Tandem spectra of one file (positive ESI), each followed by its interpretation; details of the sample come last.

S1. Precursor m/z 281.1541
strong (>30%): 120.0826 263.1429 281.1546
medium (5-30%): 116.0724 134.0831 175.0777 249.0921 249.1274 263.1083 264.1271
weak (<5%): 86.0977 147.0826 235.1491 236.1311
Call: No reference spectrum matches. No formula scored well. Mass differences fit NH3 to 264.1271, H2O to 263.1429, CH4O to 249.1274, CH2O2 to 235.1491. Retention 237 s.

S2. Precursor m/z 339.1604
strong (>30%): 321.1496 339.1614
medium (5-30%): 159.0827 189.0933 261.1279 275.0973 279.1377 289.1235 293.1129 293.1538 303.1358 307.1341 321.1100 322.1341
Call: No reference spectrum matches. No formula scored well. Mass differences fit NH3 to 322.1341, H2O to 321.1496, CH4O to 307.1341, CH2O2 to 293.1538. Retention 239 s.

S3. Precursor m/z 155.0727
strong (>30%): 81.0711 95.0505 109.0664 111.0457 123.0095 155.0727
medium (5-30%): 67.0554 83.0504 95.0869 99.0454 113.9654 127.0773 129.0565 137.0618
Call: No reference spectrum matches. No formula scored well. Mass differences fit H2O to 137.0618, CO to 127.0773, CH2O2 to 109.0664, C2H4O2 to 95.0505. Retention 241 s.

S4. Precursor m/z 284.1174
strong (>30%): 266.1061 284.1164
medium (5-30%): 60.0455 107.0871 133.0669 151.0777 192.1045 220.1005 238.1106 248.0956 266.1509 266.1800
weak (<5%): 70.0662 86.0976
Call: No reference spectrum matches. No formula scored well. Mass differences fit H2O to 266.1061, CH2O2 to 238.1106. Retention 236 s.

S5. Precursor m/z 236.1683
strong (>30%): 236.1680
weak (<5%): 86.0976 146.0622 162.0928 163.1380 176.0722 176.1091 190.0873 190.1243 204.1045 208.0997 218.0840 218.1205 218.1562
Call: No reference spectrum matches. No formula scored well. Retention 242 s.

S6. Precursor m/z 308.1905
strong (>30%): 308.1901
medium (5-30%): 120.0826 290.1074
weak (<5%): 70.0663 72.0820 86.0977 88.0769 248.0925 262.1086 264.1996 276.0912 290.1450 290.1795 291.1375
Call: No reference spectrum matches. No formula scored well. Mass differences fit H2O to 290.1795, CO2 to 264.1996. Retention 242 s.

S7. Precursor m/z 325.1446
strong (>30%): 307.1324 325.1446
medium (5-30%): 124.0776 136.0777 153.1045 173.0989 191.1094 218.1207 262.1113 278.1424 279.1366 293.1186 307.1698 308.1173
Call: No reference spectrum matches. No formula scored well. Mass differences fit NH3 to 308.1173, CH4O to 293.1186. Retention 237 s.

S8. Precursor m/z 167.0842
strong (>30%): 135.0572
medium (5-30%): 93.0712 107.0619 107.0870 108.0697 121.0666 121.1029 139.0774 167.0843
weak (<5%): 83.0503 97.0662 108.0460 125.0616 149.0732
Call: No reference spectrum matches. No formula scored well. Mass differences fit CH4O to 135.0572, C2H4O2 to 107.0619. Retention 239 s.

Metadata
Source given for the study: environmental samples
Material: marine dissolved organic matter, PPL extract
Extract: PPL solid-phase extraction
Method: laboratory 16
Data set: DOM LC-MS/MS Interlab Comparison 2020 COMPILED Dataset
